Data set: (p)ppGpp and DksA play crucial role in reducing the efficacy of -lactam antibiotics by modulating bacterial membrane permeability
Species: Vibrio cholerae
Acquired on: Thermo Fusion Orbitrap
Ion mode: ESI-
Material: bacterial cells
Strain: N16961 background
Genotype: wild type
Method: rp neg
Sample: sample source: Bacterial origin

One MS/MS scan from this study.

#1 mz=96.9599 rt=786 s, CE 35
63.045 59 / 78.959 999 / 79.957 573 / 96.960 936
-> Likely inorganic or metal-containing ion. A better scan would help confirm this. Estimated probability 0.78.
